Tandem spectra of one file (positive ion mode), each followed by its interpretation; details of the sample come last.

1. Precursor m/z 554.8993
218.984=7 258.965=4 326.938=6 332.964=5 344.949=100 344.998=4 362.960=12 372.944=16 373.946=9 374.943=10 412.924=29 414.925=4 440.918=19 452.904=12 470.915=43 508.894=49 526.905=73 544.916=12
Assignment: Reads as inorganic or metal-containing ion. RT 84 s.

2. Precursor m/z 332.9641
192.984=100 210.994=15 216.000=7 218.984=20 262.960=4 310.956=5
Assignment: Reads as inorganic or metal-containing ion. RT 84 s.

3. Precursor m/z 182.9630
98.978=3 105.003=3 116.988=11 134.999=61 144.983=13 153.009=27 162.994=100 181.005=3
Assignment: Ion formula probably C11ClO+. This ion alone may not settle the call. Much of the strong signal is not assigned to this ion. RT 85 s.

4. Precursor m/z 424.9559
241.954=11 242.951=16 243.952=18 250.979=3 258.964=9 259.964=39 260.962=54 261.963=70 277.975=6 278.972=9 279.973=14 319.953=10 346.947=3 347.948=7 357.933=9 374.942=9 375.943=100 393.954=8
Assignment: Reads as inorganic or metal-containing ion. RT 85 s.

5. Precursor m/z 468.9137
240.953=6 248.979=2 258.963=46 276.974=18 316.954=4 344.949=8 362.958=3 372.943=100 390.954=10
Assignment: Reads as inorganic or metal-containing ion. RT 85 s.

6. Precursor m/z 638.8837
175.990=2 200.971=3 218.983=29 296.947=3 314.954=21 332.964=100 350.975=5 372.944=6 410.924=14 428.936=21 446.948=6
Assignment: Reads as inorganic or metal-containing ion. RT 85 s.

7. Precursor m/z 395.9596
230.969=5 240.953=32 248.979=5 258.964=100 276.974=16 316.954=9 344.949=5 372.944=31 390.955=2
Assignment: Reads as inorganic or metal-containing ion. RT 85 s.

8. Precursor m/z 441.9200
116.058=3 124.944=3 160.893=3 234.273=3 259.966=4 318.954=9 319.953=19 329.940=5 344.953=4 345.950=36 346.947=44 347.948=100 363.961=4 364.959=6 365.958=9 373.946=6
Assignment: Reads as inorganic or metal-containing ion. RT 86 s.

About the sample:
Species: Sorghum bicolor
Instrument: Orbitrap Fusion
Study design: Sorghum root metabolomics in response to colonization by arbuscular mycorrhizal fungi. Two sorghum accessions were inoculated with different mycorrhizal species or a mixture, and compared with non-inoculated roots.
Strain: accession PI29
Material: root
Method: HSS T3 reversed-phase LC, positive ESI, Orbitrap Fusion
Data set: Sorghum Root Metabolomics
Tags: Sorghum, root, plant
